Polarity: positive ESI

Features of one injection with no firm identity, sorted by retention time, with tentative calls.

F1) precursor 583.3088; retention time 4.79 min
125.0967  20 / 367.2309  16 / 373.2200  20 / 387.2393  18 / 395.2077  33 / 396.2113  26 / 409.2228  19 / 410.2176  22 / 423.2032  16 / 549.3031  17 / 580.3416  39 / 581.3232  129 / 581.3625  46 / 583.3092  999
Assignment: Composition C28H48NaO11+; not identified further. This ion alone may not settle the call.

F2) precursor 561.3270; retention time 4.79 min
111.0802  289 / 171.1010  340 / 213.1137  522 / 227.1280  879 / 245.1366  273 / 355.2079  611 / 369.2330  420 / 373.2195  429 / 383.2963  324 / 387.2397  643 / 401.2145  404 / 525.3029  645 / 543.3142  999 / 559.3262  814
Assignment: Best ion formula, uncertain: C28H49O11+.

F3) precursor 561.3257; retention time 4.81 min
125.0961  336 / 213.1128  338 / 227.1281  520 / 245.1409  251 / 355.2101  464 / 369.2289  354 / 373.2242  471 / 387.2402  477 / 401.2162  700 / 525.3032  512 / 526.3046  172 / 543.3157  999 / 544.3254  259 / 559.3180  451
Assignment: Best ion formula, uncertain: C28H49O11+.

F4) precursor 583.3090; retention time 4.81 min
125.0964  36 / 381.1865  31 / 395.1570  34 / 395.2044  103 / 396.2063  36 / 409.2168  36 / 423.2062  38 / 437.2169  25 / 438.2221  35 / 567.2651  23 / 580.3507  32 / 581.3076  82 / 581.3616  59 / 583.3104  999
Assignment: Composition C28H48NaO11+; not identified further. This ion alone may not settle the call.

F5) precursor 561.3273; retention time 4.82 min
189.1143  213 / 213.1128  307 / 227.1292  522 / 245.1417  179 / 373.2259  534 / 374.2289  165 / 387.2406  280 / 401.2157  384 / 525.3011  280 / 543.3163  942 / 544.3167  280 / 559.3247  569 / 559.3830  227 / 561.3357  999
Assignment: Neutral losses: H2O to 543.3163.

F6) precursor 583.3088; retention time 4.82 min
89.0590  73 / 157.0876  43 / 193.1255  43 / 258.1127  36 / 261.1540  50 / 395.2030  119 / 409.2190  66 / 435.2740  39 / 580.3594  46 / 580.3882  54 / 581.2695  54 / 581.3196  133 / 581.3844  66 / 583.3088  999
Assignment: Composition C28H48NaO11+; not identified further. This ion alone may not settle the call.

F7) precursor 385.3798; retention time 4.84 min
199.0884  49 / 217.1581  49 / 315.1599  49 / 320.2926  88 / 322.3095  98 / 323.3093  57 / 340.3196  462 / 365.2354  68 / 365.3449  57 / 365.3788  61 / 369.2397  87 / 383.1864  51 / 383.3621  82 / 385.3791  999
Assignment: Unassigned.

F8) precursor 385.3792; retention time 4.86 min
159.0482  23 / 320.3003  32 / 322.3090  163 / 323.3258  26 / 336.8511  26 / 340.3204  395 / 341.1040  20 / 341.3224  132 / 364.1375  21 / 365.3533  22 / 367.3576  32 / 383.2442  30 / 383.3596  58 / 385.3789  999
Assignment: Best ion formula, uncertain: C23H49N2O2+. Class: Fatty Acyls.
Possible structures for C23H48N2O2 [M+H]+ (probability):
  N-[3-(dimethylamino)propyl]-12-hydroxyoctadecanamide, CCCCCCC(O)CCCCCCCCCCC(=O)NCCCN(C)C (19%)
  N-[3-(dimethylamino)propyl]-18-hydroxyoctadecanamide, CN(C)CCCNC(=O)CCCCCCCCCCCCCCCCCO (10%)
  N-[3-(dimethylamino)propyl]-N-hydroxyoctadecanamide, CCCCCCCCCCCCCCCCCC(=O)N(O)CCCN(C)C (3%)
  other (68%)
Fragment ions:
  322.3090: C21H40NO+
  340.3204: C21H42NO2+
  385.3789: C23H49N2O2+ (precursor)

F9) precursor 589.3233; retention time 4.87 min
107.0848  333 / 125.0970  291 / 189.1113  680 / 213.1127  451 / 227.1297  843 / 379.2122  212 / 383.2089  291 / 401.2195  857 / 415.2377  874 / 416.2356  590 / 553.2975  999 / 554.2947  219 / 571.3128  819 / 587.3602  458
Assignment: Composition C29H49O12+; not identified further. This scan alone may not settle the call.

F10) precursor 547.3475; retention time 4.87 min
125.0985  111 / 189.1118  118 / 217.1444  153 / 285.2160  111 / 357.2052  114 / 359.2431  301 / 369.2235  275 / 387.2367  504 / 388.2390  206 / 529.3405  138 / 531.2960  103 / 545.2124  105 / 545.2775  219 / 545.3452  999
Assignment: Composition C28H51O10+; not identified further. This scan alone may not settle the call.

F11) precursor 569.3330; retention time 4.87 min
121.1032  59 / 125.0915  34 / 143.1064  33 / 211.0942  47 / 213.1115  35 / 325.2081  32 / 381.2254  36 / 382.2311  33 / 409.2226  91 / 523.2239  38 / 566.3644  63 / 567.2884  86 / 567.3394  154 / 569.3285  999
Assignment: Best ion formula, uncertain: C30H49O10+. This scan alone may not settle the call.

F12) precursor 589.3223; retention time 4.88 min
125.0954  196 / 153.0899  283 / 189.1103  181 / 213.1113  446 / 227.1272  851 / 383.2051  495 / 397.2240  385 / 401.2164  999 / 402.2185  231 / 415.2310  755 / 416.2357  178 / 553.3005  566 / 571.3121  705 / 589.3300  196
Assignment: Best ion formula, uncertain: C29H49O12+.
Fragment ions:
  125.0954: C8H13O+
  153.0899: C9H13O2+
  213.1113: C11H17O4+
  227.1272: C12H19O4+
  383.2051: C20H31O7+
  401.2164: C20H33O8+
  415.2310: C21H35O8+
  553.3005: C29H45O10+
  571.3121: C29H47O11+

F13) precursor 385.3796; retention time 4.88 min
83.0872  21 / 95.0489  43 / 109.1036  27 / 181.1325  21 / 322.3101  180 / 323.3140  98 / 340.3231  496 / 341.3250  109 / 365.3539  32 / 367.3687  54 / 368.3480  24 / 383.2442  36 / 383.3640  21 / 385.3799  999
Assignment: Best ion formula, uncertain: C23H49N2O2+.

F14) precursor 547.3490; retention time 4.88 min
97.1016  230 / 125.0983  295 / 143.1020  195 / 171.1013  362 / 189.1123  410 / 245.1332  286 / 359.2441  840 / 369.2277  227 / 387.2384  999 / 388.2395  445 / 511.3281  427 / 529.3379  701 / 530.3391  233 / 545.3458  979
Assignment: Composition C28H51O10+; not identified further. This scan alone may not settle the call.

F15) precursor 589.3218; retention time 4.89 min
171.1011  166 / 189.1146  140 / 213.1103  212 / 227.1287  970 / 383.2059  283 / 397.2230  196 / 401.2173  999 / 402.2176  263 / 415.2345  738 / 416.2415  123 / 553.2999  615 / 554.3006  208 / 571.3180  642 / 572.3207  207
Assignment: Composition C29H49O12+; not identified further. This scan alone may not settle the call.

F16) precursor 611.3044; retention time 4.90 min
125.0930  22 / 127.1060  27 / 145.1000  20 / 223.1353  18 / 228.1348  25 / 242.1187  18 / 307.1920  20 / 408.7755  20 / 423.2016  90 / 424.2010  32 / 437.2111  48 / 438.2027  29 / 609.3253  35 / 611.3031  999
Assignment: Composition C29H48NaO12+; not identified further. This scan alone may not settle the call.

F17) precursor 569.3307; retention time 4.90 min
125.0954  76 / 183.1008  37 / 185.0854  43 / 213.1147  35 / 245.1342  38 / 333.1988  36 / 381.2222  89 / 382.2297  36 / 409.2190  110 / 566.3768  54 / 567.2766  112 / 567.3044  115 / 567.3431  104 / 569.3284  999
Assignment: Best ion formula, uncertain: C30H49O10+. This scan alone may not settle the call.

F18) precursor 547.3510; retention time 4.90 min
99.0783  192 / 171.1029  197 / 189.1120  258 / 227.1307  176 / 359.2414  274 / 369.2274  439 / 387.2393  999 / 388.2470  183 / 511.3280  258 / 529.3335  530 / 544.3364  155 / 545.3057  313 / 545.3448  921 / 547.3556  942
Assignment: Neutral losses: 2 H2O to 511.3280.

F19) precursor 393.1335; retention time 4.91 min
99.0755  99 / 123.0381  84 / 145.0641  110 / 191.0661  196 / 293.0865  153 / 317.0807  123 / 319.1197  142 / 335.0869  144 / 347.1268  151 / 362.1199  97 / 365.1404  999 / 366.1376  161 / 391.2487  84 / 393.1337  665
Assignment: Composition C23H21O6+; not identified further.

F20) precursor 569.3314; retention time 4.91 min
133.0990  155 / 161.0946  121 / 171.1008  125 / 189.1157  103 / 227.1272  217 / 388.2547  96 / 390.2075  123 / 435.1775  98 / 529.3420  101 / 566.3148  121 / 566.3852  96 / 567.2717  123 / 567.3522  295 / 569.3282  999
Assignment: Best ion formula, uncertain: C30H49O10+. This scan alone may not settle the call.

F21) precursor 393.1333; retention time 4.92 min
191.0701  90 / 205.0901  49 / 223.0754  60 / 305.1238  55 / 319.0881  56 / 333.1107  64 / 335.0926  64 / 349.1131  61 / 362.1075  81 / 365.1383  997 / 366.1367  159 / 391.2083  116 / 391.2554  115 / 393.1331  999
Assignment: [M+H-H2O]+ of C23H22O7; probably [IIN-based: Match], C=C(C)C1Cc2c(ccc3c2OC2COc4cc(OC)c(OC)cc4C2(O)C3=O)O1 or a near isomer.
Possible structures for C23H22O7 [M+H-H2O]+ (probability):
  [IIN-based: Match], C=C(C)C1Cc2c(ccc3c2OC2COc4cc(OC)c(OC)cc4C2(O)C3=O)O1 (26%)
  Sarcolobine, COc1cc2c(cc1OC)C1(O)C(=O)c3ccc4c(c3OC1CO2)C1C(O4)C1(C)C (9%)
  Tephrosin, COc1cc2c(cc1OC)C1(O)C(=O)c3ccc4c(c3OC1CO2)C=CC(C)(C)O4 (7%)
  COc1cc2c(cc1OC)C1(O)C(=O)c3ccc4oc(C(C)C)cc4c3OC1CO2 (6%)
  other (52%)
Fragment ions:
  191.0701: C11H11O3+
  223.0754: C15H11O2+
  333.1107: C21H17O4+
  365.1383: C22H21O5+
  393.1331: C23H21O6+ (precursor)

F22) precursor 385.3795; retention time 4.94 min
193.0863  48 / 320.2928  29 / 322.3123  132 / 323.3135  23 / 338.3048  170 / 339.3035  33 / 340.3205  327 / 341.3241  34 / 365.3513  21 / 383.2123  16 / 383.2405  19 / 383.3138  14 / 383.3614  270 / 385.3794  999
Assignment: Tentative formulas, best first: C23H49N2O2+ 0.32. Neutral losses: C2H7N to 340.3205.

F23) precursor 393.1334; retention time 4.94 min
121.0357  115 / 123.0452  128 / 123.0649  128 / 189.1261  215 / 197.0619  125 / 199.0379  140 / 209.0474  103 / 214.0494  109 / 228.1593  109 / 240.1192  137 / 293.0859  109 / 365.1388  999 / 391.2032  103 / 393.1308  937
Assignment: Tentatively [IIN-based: Match], C=C(C)C1Cc2c(ccc3c2OC2COc4cc(OC)c(OC)cc4C2(O)C3=O)O1 or a related isomer (C23H22O7, [M+H-H2O]+). Class: Isoflavonoids.
Possible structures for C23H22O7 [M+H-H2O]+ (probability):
  [IIN-based: Match], C=C(C)C1Cc2c(ccc3c2OC2COc4cc(OC)c(OC)cc4C2(O)C3=O)O1 (11%)
  Sarcolobine, COc1cc2c(cc1OC)C1(O)C(=O)c3ccc4c(c3OC1CO2)C1C(O4)C1(C)C (6%)
  Tephrosin, COc1cc2c(cc1OC)C1(O)C(=O)c3ccc4c(c3OC1CO2)C=CC(C)(C)O4 (5%)
  other (78%)
Fragment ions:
  123.0649: C4H11O4+
  199.0379: C12H7O3+
  365.1388: C22H21O5+
  393.1308: C23H21O6+ (precursor)

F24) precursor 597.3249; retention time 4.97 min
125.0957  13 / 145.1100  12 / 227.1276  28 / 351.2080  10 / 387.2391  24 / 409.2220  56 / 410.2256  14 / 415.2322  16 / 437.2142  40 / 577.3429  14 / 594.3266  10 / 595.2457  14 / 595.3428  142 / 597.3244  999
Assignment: Composition C29H50NaO11+; not identified further. This scan alone may not settle the call.

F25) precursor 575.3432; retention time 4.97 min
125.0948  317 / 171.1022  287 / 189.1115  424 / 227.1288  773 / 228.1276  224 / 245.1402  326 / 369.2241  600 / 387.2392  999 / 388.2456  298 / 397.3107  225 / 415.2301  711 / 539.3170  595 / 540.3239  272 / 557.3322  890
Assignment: Composition C29H51O11+; not identified further. This scan alone may not settle the call.

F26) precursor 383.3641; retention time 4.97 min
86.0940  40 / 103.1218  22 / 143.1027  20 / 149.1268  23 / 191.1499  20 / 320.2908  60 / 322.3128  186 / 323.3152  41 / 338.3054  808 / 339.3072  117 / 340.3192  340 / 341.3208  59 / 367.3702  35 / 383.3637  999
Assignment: Tentative formulas, best first: C23H47N2O2+ 0.13. Neutral losses: C2H7N to 338.3054.

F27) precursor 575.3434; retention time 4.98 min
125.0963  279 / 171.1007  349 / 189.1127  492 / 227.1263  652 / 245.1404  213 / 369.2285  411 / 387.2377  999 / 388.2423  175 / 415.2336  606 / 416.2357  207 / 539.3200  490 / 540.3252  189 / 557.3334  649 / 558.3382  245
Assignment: Best ion formula, uncertain: C29H51O11+.
Fragment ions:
  125.0963: C8H13O+
  171.1007: C9H15O3+
  189.1127: C9H17O4+
  227.1263: C12H19O4+
  387.2377: C20H35O7+
  415.2336: C21H35O8+
  539.3200: C29H47O9+
  557.3334: C29H49O10+

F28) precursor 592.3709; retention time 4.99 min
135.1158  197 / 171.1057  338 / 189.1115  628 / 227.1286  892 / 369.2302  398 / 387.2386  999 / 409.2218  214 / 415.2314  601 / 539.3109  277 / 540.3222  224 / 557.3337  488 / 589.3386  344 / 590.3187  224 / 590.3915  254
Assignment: Composition C29H54NO11+; not identified further. This scan alone may not settle the call.

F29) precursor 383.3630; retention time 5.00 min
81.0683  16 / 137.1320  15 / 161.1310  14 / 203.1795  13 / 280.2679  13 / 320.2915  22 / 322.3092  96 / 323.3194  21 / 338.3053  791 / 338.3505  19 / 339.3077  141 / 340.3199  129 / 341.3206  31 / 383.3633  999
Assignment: Tentative formulas, best first: C23H47N2O2+ 0.63. Top candidate: [M+H]+ of C23H46N2O2. If C23H47N2O2+: peaks explained: 340.3199 C21H42NO2+, 338.3053 C21H40NO2+, 322.3092 C21H40NO+. Neutral losses: C2H7N to 338.3053.
